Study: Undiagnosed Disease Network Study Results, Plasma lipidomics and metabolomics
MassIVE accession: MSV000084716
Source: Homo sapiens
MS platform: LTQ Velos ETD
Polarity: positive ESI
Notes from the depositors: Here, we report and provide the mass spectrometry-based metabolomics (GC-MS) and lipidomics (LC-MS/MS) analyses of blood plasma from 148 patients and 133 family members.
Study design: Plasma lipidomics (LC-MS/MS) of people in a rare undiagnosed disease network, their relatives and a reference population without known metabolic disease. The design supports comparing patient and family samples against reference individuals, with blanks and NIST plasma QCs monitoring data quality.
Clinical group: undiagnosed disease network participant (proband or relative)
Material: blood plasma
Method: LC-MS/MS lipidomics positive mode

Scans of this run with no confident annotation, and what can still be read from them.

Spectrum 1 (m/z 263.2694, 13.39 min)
104.992/8%  132.138/100%[C7H18NO+]  245.154/5%
Ion formula probably C14H35N2O2+.

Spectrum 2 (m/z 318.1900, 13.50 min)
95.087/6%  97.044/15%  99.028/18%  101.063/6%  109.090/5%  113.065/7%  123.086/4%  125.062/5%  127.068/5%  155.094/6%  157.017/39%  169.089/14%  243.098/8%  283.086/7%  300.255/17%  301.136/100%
Composition C15H28NO6+; not identified further. This scan alone may not settle the call.

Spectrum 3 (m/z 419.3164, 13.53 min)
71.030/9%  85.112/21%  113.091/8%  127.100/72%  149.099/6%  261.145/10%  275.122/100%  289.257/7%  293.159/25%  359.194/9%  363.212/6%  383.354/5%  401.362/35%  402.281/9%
Ion formula probably C26H43O4+. This scan alone may not settle the call. Much of the strong signal is not assigned to this ion.

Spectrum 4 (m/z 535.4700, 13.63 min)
93.070/2%[C7H9+]  95.085/10%[C7H11+]  97.101/7%[C7H13+]  107.086/1%[C8H11+]  109.101/11%[C8H13+]  111.080/1%[C7H11O+]  111.117/3%[C8H15+]  121.101/7%[C9H13+]  123.117/6%[C9H15+]  135.117/6%[C10H15+]  137.133/2%[C10H17+]  149.133/2%[C11H17+]  151.148/1%[C11H19+]  191.180/6%[C14H23+]  209.190/12%[C14H25O+]  235.243/1%[C17H31+]  253.253/7%[C17H33O+]  302.909/1%  304.905/1%  320.919/1%  358.845/1%  417.857/6%  433.852/1%  434.859/1%  451.860/1%  475.876/1%  476.871/16%  535.472/100%[C34H63O4+ (precursor)]
Composition C34H63O4+; not identified further. Likely class: Glycerolipids.

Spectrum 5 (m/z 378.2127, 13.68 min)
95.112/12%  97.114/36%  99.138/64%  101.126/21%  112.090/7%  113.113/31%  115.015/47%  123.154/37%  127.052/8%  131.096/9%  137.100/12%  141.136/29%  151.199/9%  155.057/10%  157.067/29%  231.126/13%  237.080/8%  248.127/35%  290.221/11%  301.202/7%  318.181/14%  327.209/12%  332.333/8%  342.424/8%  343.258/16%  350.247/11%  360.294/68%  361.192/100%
Ion formula probably C17H32NO8+. This scan alone may not settle the call.

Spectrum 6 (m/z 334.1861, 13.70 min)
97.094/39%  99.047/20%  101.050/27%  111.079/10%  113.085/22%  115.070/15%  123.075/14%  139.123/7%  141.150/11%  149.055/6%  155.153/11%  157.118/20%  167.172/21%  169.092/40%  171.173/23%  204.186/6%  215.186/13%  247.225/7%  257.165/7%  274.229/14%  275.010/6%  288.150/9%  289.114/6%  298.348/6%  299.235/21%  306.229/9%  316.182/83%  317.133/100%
Composition C15H28NO7+; not identified further. This scan alone may not settle the call.

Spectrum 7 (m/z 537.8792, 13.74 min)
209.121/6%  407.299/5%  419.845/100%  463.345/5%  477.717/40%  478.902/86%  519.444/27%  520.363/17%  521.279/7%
Likely inorganic or metal-containing ion. This scan alone may not settle the call.

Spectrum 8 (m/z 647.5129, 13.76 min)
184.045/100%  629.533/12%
Ion formula probably C35H72N2O6P+. This scan alone may not settle the call.
